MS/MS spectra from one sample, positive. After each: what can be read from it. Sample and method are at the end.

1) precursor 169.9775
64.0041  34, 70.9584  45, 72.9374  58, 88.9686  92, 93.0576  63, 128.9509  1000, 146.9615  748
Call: Likely inorganic or metal-containing ion. Estimated probability 0.80. Eluted at 455 s.

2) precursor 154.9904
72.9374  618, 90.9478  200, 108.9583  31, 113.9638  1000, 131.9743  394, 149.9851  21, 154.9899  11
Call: Likely inorganic or metal-containing ion. Estimated probability 0.80. Eluted at 464 s.

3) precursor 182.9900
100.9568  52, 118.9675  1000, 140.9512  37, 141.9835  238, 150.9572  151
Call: Likely inorganic or metal-containing ion. Estimated probability 0.80. Eluted at 450 s.

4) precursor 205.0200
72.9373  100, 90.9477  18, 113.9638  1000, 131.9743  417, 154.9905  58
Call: Likely inorganic or metal-containing ion. Estimated probability 0.80. Eluted at 431 s.

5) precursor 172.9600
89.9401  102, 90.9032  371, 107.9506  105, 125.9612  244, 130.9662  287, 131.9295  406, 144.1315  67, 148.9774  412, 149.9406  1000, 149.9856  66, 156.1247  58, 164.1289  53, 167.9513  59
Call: Likely inorganic or metal-containing ion. Estimated probability 0.80. Eluted at 398 s.

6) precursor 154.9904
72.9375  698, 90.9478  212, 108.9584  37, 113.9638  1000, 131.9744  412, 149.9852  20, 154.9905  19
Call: Likely inorganic or metal-containing ion. Estimated probability 0.80. Eluted at 424 s.

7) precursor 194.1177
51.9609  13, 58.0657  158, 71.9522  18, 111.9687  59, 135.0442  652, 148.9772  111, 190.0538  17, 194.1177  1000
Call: Tentatively (4-carboxyphenyl)methyl-trimethylazanium, C[N+](C)(C)Cc1ccc(C(=O)O)cc1 (C11H16NO2, [M]+). Estimated probability 0.57. Eluted at 456 s.
Fragment ions: 194.1177 C11H16NO2+ precursor | 135.0442 C8H7O2+ (C3H9N lost) | 58.0657 C3H8N+ (C8H8O2 lost)
Chance of each structure for C11H16NO2 [M]+: (4-carboxyphenyl)methyl-trimethylazanium, C[N+](C)(C)Cc1ccc(C(=O)O)cc1 (57%) | (3-carboxyphenyl)methyl-trimethylazanium, C[N+](C)(C)Cc1cccc(C(=O)O)c1 (6%) | something else (37%)

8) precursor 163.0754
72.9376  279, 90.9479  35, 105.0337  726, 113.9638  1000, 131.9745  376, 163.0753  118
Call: Composition C10H11O2+; not identified further. Much of the strong signal is not assigned to this ion. Eluted at 393 s.

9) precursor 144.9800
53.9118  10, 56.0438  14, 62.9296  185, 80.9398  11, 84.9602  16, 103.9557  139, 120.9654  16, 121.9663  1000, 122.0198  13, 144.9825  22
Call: Likely inorganic or metal-containing ion. Estimated probability 0.80. Eluted at 439 s.

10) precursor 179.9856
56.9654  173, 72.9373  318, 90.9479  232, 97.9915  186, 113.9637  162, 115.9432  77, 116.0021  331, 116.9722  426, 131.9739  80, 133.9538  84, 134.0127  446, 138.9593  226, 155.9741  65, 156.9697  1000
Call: Probably not a sample metabolite as such: iron adduct ion, FeC5H6N3O+. Estimated probability 0.94. Eluted at 405 s.

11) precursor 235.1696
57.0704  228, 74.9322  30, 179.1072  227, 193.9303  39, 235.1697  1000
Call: [M+H]+ of C15H22O2; a weak lead is 3,5-Ditert-butyl-4-hydroxybenzaldehyde, CC(C)(C)c1cc(C=O)cc(C(C)(C)C)c1O or something close to it. Estimated probability 0.53. Eluted at 379 s.
Fragment ions: 235.1697 C15H23O2+ precursor | 179.1072 C11H15O2+ (C4H8 lost) | 57.0704 C4H9+ (C11H14O2 lost)
Chance of each structure for C15H22O2 [M+H]+: 3,5-Ditert-butyl-4-hydroxybenzaldehyde, CC(C)(C)c1cc(C=O)cc(C(C)(C)C)c1O (43%) | 3,5-Di-tert-butylsalicylaldehyde, CC(C)(C)c1cc(C=O)c(O)c(C(C)(C)C)c1 (7%) | something else (50%)

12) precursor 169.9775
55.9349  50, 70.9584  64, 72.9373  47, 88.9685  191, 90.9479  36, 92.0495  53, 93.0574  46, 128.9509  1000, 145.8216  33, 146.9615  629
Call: Likely inorganic or metal-containing ion. Estimated probability 0.80. Eluted at 392 s.

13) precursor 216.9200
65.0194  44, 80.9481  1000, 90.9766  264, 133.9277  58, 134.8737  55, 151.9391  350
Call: Likely inorganic or metal-containing ion. Estimated probability 0.80. Eluted at 472 s.

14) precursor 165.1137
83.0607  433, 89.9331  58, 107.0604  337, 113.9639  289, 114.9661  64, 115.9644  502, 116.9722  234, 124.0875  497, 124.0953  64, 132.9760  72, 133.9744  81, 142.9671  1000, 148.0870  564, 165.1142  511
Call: Ion formula probably C8H13N4+. Eluted at 467 s.

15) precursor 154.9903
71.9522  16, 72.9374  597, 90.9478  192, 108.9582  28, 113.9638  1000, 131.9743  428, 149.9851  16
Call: Likely inorganic or metal-containing ion. Estimated probability 0.80. Eluted at 394 s.

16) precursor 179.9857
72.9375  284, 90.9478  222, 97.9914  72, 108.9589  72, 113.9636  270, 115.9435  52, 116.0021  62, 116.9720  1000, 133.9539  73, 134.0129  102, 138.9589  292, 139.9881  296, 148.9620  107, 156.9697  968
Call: Probably not a sample metabolite as such: iron adduct ion, FeC5H6N3O+. Estimated probability 0.97. Eluted at 466 s.

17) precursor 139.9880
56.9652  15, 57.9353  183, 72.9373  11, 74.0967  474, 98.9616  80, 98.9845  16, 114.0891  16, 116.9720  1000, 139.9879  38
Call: Likely inorganic or metal-containing ion. A better scan would help confirm this. Estimated probability 0.76. Eluted at 449 s.

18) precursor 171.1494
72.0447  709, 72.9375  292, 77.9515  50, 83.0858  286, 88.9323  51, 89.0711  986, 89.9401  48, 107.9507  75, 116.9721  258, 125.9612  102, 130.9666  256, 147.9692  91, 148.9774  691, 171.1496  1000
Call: Tentatively 3-Cyclohexyl-1,1-dimethylurea, CN(C)C(=O)NC1CCCCC1 (C9H18N2O, [M+H]+). Estimated probability 0.58. Eluted at 471 s.
Fragment ions: 171.1496 C9H19N2O+ precursor | 89.0711 C3H9N2O+ (C6H10 lost) | 83.0858 C6H11+ (C3H8N2O lost) | 72.0447 C3H6NO+ (C6H13N lost)
Chance of each structure for C9H18N2O [M+H]+: 3-Cyclohexyl-1,1-dimethylurea, CN(C)C(=O)NC1CCCCC1 (58%) | something else (42%)

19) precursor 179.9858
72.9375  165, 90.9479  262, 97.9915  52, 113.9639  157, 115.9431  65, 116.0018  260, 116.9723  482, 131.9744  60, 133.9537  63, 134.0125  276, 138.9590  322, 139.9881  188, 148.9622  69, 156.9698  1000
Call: Probably not a sample metabolite as such: iron adduct ion, FeC5H6N3O+. Estimated probability 0.94. Eluted at 436 s.

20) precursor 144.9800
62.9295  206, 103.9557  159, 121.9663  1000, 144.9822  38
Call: Likely inorganic or metal-containing ion. A better scan would help confirm this. Estimated probability 0.78. Eluted at 469 s.

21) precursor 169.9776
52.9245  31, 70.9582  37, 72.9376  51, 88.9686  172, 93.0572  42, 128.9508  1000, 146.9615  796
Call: Likely inorganic or metal-containing ion. Estimated probability 0.80. Eluted at 424 s.

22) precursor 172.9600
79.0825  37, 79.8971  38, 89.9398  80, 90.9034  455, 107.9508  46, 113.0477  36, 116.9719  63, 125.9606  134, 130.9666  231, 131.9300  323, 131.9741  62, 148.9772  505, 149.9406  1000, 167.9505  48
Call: Likely inorganic or metal-containing ion. Estimated probability 0.80. Eluted at 428 s.

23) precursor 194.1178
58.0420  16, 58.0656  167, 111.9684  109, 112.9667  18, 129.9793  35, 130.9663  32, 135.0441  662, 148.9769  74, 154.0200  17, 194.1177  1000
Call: Tentatively (4-carboxyphenyl)methyl-trimethylazanium, C[N+](C)(C)Cc1ccc(C(=O)O)cc1 (C11H16NO2, [M]+). Estimated probability 0.57. Eluted at 426 s.
Fragment ions: 194.1177 C11H16NO2+ precursor | 135.0441 C8H7O2+ (C3H9N lost) | 58.0656 C3H8N+ (C8H8O2 lost)
Chance of each structure for C11H16NO2 [M]+: (4-carboxyphenyl)methyl-trimethylazanium, C[N+](C)(C)Cc1ccc(C(=O)O)cc1 (57%) | (3-carboxyphenyl)methyl-trimethylazanium, C[N+](C)(C)Cc1cccc(C(=O)O)c1 (6%) | something else (37%)

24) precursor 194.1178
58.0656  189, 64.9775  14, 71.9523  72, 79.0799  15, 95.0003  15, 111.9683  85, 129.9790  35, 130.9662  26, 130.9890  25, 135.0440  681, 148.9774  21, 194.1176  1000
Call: Composition C11H16NO2+; not identified further. A better scan would help confirm this. Estimated probability 0.97. Eluted at 395 s.
Fragment ions: 194.1176 C11H16NO2+ precursor | 135.0440 C8H7O2+ (C3H9N lost) | 58.0656 C3H8N+ (C8H8O2 lost)
Chance of each structure for C11H16NO2 [M]+: (4-carboxyphenyl)methyl-trimethylazanium, C[N+](C)(C)Cc1ccc(C(=O)O)cc1 (47%) | something else (53%)

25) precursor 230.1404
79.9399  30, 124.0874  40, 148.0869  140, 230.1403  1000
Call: Ion C12H16N5+, likely [M+H]+ of C12H15N5; structure open. A better scan would help confirm this. Estimated probability 0.87. Eluted at 420 s.
Fragment ions: 230.1403 C12H16N5+ precursor | 148.0869 C8H10N3+ (C4H6N2 lost) | 124.0874 C6H10N3+ (C6H6N2 lost)
Chance of each structure for C12H15N5 [M+H]+: Cc1cc(Nc2cc(C)nc(C)n2)nc(C)n1 (40%) | something else (60%)

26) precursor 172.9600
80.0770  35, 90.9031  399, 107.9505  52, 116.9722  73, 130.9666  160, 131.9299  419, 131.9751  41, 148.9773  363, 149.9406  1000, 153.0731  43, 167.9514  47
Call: Likely inorganic or metal-containing ion. Estimated probability 0.80. Eluted at 458 s.

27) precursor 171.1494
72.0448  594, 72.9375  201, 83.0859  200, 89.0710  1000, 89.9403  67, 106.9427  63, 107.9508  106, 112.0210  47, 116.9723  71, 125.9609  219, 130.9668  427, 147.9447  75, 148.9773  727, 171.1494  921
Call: [M+H]+ of C9H18N2O; a weak lead is 3-Cyclohexyl-1,1-dimethylurea, CN(C)C(=O)NC1CCCCC1 or something close to it. Estimated probability 0.64. Eluted at 409 s.
Fragment ions: 171.1494 C9H19N2O+ precursor | 89.0710 C3H9N2O+ (C6H10 lost) | 83.0859 C6H11+ (C3H8N2O lost) | 72.0448 C3H6NO+ (C6H13N lost)
Chance of each structure for C9H18N2O [M+H]+: 3-Cyclohexyl-1,1-dimethylurea, CN(C)C(=O)NC1CCCCC1 (47%) | something else (53%)

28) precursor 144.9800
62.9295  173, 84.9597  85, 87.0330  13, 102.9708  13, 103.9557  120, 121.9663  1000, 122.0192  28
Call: Likely inorganic or metal-containing ion. Estimated probability 0.80. Eluted at 409 s.

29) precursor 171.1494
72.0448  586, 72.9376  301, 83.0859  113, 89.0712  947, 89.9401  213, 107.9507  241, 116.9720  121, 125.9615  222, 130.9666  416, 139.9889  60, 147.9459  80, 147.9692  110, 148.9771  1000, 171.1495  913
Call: Ion formula probably C9H19N2O+. Much of the strong signal is not assigned to this ion. Eluted at 441 s.

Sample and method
MS platform: Q Exactive
This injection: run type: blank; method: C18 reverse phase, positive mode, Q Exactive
Title: ONR Primary - Stool
Keywords: GNPS, stool, sleep, metabolomics
